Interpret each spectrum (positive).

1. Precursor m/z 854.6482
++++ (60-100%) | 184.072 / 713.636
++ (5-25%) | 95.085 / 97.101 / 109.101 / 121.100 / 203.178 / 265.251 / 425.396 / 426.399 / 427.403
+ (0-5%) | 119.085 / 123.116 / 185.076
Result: Tentative composition C49H91NO8P+. Class: Glycerophospholipids. What was isolated is the M+2 isotope of that ion. tR 64.2 min.

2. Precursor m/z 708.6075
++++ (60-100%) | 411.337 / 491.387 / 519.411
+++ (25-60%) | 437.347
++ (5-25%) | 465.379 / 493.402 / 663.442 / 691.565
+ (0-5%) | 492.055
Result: The ion is C43H82NO6+. A better scan would help confirm this. Much of the strong signal is not assigned to this ion. tR 64.2 min.

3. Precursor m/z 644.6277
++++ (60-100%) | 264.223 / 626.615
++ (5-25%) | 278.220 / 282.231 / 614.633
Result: The ion is C43H82NO2+. A better scan would help confirm this. tR 64.2 min.

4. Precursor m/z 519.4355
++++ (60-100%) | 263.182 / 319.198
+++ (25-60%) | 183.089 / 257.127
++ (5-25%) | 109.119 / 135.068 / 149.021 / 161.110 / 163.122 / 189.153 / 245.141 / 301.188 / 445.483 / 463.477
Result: The ion is C33H59O4+. A better scan would help confirm this. Much of the strong signal is not assigned to this ion. tR 64.3 min.

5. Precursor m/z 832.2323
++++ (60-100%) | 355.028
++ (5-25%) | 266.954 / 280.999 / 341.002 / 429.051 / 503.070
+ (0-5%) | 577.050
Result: Likely siloxane background ion. A better scan would help confirm this. tR 64.3 min.

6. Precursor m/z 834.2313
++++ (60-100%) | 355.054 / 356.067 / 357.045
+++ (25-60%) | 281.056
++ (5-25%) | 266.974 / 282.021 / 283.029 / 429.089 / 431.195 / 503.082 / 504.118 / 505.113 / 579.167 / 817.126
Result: Likely siloxane background ion. A better scan would help confirm this. tR 64.3 min.

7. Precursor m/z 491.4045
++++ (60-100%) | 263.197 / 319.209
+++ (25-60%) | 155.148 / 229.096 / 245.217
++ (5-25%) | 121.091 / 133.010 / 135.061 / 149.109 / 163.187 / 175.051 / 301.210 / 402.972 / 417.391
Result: The ion is C31H55O4+. A better scan would help confirm this. Much of the strong signal is not assigned to this ion. tR 64.4 min.

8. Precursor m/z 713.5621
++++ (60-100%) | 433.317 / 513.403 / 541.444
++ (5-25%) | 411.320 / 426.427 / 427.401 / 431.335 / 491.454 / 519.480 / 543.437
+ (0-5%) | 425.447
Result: The ion is C43H78NaO6+. A better scan would help confirm this. tR 64.4 min.

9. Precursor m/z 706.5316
++++ (60-100%) | 183.991 [C7H5O4P+•]
++ (5-25%) | 579.369 / 580.356 / 689.607
Result: Tentative composition C38H77NO8P+. Class: Glycerophospholipids. tR 64.4 min.

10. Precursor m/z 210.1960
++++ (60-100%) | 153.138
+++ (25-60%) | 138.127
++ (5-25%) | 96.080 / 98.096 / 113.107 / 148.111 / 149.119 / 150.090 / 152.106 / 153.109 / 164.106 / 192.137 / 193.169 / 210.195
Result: By mass alone: 153.138 C9H17N2+, 138.127 C9H16N+, 113.107 C6H13N2+, 98.096 C6H12N+, 96.080 C6H10N+. tR 64.5 min.

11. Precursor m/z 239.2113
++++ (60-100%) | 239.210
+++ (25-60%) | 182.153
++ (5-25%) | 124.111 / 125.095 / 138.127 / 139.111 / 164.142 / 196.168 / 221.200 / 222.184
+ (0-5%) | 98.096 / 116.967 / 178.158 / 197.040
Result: By mass alone: 164.142 C11H18N+, 139.111 C9H15O+, 138.127 C9H16N+, 125.095 C8H13O+, 124.111 C8H14N+, 98.096 C6H12N+. tR 64.5 min.

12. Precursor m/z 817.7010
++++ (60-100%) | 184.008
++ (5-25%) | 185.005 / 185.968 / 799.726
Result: Tentative composition C47H96N2O6P+. What was isolated is the M+2 isotope of that ion. tR 64.6 min.

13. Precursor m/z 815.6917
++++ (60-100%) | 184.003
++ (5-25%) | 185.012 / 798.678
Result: Tentative composition C47H96N2O6P+. A better scan would help confirm this. tR 64.6 min.

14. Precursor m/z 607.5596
++++ (60-100%) | 95.085 [C7H11+] / 607.561 [C39H75O4+ precursor]
+++ (25-60%) | 97.101 [C7H13+] / 109.101 [C8H13+] / 123.116 [C9H15+]
++ (5-25%) | 111.116 [C8H15+] / 137.131 [C10H17+] / 249.256 [C18H33+] / 267.266 [C18H35O+]
+ (0-5%) | 125.132 [C9H17+] / 151.147 [C11H19+] / 165.163 [C12H21+]
Result: The ion is C39H75O4+. Class: Glycerolipids. tR 64.6 min.

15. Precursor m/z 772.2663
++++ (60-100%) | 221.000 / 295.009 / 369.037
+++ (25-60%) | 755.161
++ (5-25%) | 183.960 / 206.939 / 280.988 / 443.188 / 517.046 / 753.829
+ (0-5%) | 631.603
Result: Likely siloxane background ion. A better scan would help confirm this. tR 64.6 min.

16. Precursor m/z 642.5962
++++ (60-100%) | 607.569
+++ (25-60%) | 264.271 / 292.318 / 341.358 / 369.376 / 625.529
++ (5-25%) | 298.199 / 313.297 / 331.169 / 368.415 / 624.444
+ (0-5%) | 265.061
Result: Tentative composition C39H80NO5+. tR 64.7 min.

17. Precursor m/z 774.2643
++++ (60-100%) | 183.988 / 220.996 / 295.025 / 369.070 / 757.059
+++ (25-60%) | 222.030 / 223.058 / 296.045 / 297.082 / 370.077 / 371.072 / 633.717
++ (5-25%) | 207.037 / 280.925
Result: Likely siloxane background ion. A better scan would help confirm this. tR 64.7 min.

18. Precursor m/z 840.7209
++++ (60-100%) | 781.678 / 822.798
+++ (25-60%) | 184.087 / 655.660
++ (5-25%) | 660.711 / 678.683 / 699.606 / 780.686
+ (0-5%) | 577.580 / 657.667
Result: Tentative composition C50H98NO8+. tR 64.7 min.

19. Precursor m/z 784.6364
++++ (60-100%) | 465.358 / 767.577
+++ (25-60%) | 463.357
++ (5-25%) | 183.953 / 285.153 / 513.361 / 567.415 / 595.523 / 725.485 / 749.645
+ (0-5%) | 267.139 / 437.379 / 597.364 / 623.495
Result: Tentative composition C49H86NO6+. A better scan would help confirm this. tR 64.8 min.

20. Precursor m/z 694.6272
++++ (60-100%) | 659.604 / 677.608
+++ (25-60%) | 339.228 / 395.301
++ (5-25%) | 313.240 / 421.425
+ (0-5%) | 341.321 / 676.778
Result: Tentative composition C43H84NO5+. A better scan would help confirm this. tR 64.9 min.

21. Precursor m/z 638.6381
++++ (60-100%) | 620.629 [C41H82NO2+ (H2O lost)]
+++ (25-60%) | 284.293 [C18H38NO+]
++ (5-25%) | 266.282 [C18H36N+] / 302.303 [C18H40NO2+] / 354.371 [C23H48NO+] / 602.619 [C41H80NO+ (2 H2O lost)]
Result: Probably Cer 41:0;O2, C41H83NO3, as [M+H]+. tR 64.9 min.

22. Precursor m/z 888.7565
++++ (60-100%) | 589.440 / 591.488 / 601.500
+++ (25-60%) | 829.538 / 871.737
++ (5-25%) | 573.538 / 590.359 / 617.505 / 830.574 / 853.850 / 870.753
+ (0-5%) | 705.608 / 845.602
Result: Tentatively CCCCCCCCCCCCCCCCCCCC(=O)OCC1OC(OC2CCC3(C)C(=CCC4C3CCC3(C)C(C(C)CCC(CC)C(C)C)CCC43)C2)C(O)C(O)C1O or a related isomer (C55H98O7, [M+NH4]+). tR 64.9 min.

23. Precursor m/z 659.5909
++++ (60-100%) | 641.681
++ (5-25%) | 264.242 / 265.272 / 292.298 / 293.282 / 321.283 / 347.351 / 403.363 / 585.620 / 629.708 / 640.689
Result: Tentative composition C43H79O4+. Much of the strong signal is not assigned to this ion. tR 64.9 min.

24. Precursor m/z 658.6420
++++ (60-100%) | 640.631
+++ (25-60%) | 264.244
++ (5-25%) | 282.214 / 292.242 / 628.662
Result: The ion is C44H84NO2+. A better scan would help confirm this. tR 65.1 min.

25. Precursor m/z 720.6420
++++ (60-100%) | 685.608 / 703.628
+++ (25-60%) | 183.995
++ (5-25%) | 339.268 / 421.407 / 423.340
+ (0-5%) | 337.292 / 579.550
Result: Tentative composition C45H86NO5+. A better scan would help confirm this. tR 65.2 min.

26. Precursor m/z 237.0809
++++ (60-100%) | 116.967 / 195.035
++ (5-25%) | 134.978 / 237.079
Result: Probably not a sample metabolite as such: calcium adduct ion, CaC8H21O3S+. tR 65.3 min.

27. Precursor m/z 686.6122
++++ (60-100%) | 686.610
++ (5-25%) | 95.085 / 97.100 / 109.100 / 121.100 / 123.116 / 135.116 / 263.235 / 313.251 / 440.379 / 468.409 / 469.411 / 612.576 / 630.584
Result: By mass alone: 135.116 C10H15+, 123.116 C9H15+, 121.100 C9H13+, 109.100 C8H13+, 97.100 C7H13+, 95.085 C7H11+. tR 65.3 min.

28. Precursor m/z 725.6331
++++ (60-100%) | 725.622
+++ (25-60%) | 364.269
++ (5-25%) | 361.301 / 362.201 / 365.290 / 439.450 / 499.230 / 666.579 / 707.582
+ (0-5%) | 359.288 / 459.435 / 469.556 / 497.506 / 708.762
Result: The ion is C43H85N2O6+. Another ion of the same compound would help confirm this. tR 65.3 min.

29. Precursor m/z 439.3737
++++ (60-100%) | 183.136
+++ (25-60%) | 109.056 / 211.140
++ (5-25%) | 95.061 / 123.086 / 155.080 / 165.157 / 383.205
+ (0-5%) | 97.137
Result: Tentative composition C27H51O4+. A better scan would help confirm this. Much of the strong signal is not assigned to this ion. tR 65.3 min.

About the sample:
Organism: Mus musculus
Preparation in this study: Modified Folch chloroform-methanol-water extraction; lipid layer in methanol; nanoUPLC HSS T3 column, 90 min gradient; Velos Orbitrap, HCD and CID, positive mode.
Strain: C57BL/6J
Material: lung
Method: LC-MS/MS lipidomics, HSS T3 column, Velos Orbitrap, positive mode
Study: Lipidomics reveals dramatic lipid compositional changes in the maturing postnatal lung
